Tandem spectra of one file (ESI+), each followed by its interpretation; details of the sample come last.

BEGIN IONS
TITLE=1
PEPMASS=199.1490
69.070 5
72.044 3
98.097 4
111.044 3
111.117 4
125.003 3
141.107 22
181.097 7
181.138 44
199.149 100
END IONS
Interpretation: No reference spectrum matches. Formula: undetermined. Losses from the precursor: H2O to 181.138. Low-mass fragments fit 69.070 C5H9+. RT = 111 s

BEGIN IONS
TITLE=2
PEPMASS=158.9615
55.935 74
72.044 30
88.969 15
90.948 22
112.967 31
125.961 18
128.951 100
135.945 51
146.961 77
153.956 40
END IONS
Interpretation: Reads as inorganic or metal-containing ion. RT = 112 s

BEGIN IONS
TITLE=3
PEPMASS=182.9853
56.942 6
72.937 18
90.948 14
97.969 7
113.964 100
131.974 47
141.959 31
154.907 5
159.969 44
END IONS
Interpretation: Reads as inorganic or metal-containing ion. RT = 116 s

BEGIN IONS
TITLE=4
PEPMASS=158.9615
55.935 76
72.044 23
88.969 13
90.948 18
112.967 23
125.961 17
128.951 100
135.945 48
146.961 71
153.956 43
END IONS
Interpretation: Reads as inorganic or metal-containing ion. RT = 117 s

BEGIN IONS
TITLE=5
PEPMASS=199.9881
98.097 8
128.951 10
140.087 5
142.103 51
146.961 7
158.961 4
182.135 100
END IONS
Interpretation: Reads as inorganic or metal-containing ion. RT = 119 s

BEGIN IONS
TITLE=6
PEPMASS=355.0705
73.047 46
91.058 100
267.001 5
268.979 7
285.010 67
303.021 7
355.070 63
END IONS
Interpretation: Reads as siloxane background ion. RT = 120 s

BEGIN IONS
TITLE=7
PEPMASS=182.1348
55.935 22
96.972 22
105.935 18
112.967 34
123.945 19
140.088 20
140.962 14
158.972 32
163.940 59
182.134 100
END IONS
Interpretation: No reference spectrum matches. Formula: undetermined. Losses from the precursor: C3H6 to 140.088. RT = 120 s

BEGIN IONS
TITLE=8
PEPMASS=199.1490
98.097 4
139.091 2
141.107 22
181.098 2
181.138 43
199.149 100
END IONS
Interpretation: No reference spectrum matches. Formula: undetermined. Losses from the precursor: H2O to 181.138. RT = 122 s

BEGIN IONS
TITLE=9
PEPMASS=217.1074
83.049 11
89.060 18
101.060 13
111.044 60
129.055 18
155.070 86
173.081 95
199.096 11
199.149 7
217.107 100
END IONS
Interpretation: [M+H]+ of C10H16O5; a weak lead is Lactone G (AA-DEG), O=C1CCCCC(=O)OCCOCCO1 or something close to it. RT = 124 s.
Chance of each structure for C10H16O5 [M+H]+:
Lactone G (AA-DEG), O=C1CCCCC(=O)OCCOCCO1 0.31
not listed 0.69
Peak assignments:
217.107 precursor
199.096 C10H15O4+
173.081 C8H13O4+
155.070 C8H11O3+
129.055 C6H9O3+
111.044 C6H7O2+
101.060 C5H9O2+
89.060 C4H9O2+
83.049 C5H7O+

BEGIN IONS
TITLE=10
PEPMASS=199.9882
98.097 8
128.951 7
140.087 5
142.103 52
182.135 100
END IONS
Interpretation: Reads as inorganic or metal-containing ion. RT = 125 s

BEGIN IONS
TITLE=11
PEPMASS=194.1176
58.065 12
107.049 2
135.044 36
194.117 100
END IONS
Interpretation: [M]+ of C11H16NO2; a weak lead is (4-carboxyphenyl)methyl-trimethylazanium, C[N+](C)(C)Cc1ccc(C(=O)O)cc1 or something close to it. RT = 126 s.
Chance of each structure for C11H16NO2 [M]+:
(4-carboxyphenyl)methyl-trimethylazanium, C[N+](C)(C)Cc1ccc(C(=O)O)cc1 0.35
(3-carboxyphenyl)methyl-trimethylazanium, C[N+](C)(C)Cc1cccc(C(=O)O)c1 0.06
not listed 0.59
Peak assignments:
194.117 precursor
135.044 C8H7O2+
107.049 C7H7O+
58.065 C3H8N+

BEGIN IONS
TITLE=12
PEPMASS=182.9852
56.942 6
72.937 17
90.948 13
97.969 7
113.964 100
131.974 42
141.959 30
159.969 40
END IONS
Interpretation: Reads as inorganic or metal-containing ion. RT = 127 s

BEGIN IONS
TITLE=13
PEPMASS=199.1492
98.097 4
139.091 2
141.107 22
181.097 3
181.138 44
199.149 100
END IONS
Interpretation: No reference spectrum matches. Formula: undetermined. Losses from the precursor: H2O to 181.138. RT = 129 s

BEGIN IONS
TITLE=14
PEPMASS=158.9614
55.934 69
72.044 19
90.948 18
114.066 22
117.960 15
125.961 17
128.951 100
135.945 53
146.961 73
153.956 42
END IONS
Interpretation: Reads as inorganic or metal-containing ion. RT = 129 s

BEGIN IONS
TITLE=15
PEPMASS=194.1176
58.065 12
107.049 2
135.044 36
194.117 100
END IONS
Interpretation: [M]+ of C11H16NO2; a weak lead is (4-carboxyphenyl)methyl-trimethylazanium, C[N+](C)(C)Cc1ccc(C(=O)O)cc1 or something close to it. RT = 131 s.
Chance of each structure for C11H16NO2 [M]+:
(4-carboxyphenyl)methyl-trimethylazanium, C[N+](C)(C)Cc1ccc(C(=O)O)cc1 0.35
(3-carboxyphenyl)methyl-trimethylazanium, C[N+](C)(C)Cc1cccc(C(=O)O)c1 0.06
not listed 0.59
Peak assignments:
194.117 precursor
135.044 C8H7O2+
107.049 C7H7O+
58.065 C3H8N+

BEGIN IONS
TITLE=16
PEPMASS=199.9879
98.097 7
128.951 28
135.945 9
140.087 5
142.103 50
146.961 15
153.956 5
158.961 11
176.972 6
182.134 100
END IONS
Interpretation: Reads as inorganic or metal-containing ion. RT = 132 s

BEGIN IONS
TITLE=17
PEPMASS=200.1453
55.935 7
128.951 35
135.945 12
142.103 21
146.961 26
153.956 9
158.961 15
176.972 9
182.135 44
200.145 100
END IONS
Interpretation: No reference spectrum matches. Formula: undetermined. Losses from the precursor: H2O to 182.135. RT = 134 s

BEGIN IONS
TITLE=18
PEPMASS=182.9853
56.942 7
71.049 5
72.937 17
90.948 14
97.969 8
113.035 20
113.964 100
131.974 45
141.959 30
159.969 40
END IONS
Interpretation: Reads as inorganic or metal-containing ion. RT = 137 s

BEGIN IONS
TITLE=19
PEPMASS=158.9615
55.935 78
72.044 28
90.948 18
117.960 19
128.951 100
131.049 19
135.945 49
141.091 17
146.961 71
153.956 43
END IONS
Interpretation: Reads as inorganic or metal-containing ion. RT = 137 s

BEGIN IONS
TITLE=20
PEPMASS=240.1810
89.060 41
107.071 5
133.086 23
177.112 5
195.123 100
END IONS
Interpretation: [M+NH4]+ of C10H22O5, probably 3,6,9,12-Tetraoxatetradecan-1-ol, CCOCCOCCOCCOCCO. Likely class: Organooxygen compounds. RT = 138 s.
Chance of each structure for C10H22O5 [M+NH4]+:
3,6,9,12-Tetraoxatetradecan-1-ol, CCOCCOCCOCCOCCO 0.73
not listed 0.27
Peak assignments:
195.123 C8H19O5+
177.112 C8H17O4+
107.071 C4H11O3+ (piece *OCCOCCO)
89.060 C4H9O2+

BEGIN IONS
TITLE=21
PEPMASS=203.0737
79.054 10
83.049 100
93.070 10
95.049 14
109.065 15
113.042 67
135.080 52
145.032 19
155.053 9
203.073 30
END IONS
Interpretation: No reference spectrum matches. Tentative formulas, best first: C9H15O3S+ (score 0.89, explains 100%). Under C9H15O3S+: assigned ions: 155.053 C8H11OS+, 145.032 C6H9O2S+, 135.080 C9H11O+, 113.042 C6H9S+, 109.065 C7H9O+, 95.049 C6H7O+, 93.070 C7H9+, 83.049 C5H7O+, 79.054 C6H7+. RT = 139 s

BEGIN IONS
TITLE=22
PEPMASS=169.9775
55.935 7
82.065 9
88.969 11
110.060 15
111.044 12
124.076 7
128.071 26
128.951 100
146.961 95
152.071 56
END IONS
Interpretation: Likely iron adduct ion: FeC4H6N2O2+. RT = 139 s

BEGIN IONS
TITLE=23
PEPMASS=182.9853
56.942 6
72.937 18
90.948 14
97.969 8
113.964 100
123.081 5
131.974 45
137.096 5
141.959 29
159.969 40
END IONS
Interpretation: Reads as inorganic or metal-containing ion. RT = 144 s

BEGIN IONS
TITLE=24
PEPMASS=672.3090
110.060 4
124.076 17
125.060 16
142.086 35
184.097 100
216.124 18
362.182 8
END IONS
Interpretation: Ion C28H50NO17+, likely [M+H]+ of C28H49NO17; structure open. Likely class: Organooxygen compounds. RT = 149 s.
Peak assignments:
362.182 C16H28NO8+
216.124 C10H18NO4+
184.097 C9H14NO3+
142.086 C7H12NO2+
125.060 C7H9O2+
124.076 C7H10NO+
110.060 C6H8NO+

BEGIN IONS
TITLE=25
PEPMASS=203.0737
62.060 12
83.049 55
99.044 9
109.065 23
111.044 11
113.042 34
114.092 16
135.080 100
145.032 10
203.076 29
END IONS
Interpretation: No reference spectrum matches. Formula: undetermined. Low-mass fragments fit 111.044 C6H7O2+, 109.065 C7H9O+, 99.044 C5H7O2+, 83.049 C5H7O+. RT = 151 s

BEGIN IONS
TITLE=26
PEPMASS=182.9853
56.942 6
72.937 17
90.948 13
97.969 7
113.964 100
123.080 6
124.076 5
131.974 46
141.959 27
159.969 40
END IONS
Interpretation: Reads as inorganic or metal-containing ion. RT = 154 s

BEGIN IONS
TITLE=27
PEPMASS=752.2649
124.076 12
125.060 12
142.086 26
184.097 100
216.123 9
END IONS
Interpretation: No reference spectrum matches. Tentative formulas, best first: C31H46NO20+ (score 0.17, explains 86%). Low-mass fragments fit 142.086 C7H12NO2+, 124.076 C7H10NO+. RT = 164 s

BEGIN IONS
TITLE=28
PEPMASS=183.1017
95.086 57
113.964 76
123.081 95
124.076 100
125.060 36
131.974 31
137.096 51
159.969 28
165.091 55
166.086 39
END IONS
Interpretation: Ion C10H15O3+, likely [M+H]+ of C10H14O3; structure open. RT = 184 s.
Peak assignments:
165.091 C10H13O2+
137.096 C9H13O+
125.060 C7H9O2+
123.081 C8H11O+
95.086 C7H11+

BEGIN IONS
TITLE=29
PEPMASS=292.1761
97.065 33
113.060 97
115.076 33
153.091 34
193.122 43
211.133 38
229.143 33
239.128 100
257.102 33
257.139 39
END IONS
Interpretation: Ion C13H26NO6+, likely [M+NH4]+ of C13H22O6; structure open. RT = 185 s.
Peak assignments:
257.139 C13H21O5+
239.128 C13H19O4+
229.143 C12H21O4+
211.133 C12H19O3+
193.122 C12H17O2+
153.091 C9H13O2+
115.076 C6H11O2+
113.060 C6H9O2+
97.065 C6H9O+

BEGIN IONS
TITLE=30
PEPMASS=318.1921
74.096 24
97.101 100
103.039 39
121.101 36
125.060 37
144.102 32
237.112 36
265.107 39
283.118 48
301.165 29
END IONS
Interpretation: Tentative composition C15H28NO6+. RT = 186 s.
Peak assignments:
301.165 C15H25O6+
237.112 C13H17O4+
125.060 C7H9O2+
121.101 C9H13+
103.039 C4H7O3+
97.101 C7H13+

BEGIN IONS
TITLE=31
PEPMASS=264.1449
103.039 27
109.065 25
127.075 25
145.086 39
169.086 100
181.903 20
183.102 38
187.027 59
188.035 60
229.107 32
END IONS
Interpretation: Tentative composition C11H22NO6+. RT = 187 s.
Peak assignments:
229.107 C11H17O5+
183.102 C10H15O3+
169.086 C9H13O3+
145.086 C7H13O3+
127.075 C7H11O2+
109.065 C7H9O+
103.039 C4H7O3+

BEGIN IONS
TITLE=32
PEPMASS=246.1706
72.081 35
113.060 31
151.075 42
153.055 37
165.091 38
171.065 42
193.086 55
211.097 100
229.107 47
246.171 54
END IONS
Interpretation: Tentative composition C12H24NO4+. RT = 188 s.
Peak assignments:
246.171 precursor
165.091 C10H13O2+
151.075 C9H11O2+
113.060 C6H9O2+

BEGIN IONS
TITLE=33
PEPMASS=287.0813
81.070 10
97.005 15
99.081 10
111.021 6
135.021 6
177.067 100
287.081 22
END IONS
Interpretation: [M+H]+ of C9H20O6P2, probably CCC1(COP(C)(=O)OC)COP(C)(=O)OC1. Likely class: Organooxygen compounds. RT = 190 s.
Chance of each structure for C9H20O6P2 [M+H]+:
CCC1(COP(C)(=O)OC)COP(C)(=O)OC1 0.78
not listed 0.22
Peak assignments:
287.081 precursor
177.067 C7H14O3P+ (piece *CC1(CC)COP(C)(=O)OC1)
135.021 C4H8O3P+
111.021 C2H8O3P+
99.081 C6H11O+
97.005 CH6O3P+
81.070 C6H9+

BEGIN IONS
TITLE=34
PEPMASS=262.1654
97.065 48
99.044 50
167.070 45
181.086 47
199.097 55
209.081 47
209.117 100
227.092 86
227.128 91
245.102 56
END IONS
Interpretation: Tentative composition C12H24NO5+. RT = 191 s.
Peak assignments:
227.128 C12H19O4+
209.117 C12H17O3+
199.097 C10H15O4+
181.086 C10H13O3+
167.070 C9H11O3+
99.044 C5H7O2+
97.065 C6H9O+

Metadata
Species named by the depositors: Cyanobacteria
Acquired on: Q Exactive
Study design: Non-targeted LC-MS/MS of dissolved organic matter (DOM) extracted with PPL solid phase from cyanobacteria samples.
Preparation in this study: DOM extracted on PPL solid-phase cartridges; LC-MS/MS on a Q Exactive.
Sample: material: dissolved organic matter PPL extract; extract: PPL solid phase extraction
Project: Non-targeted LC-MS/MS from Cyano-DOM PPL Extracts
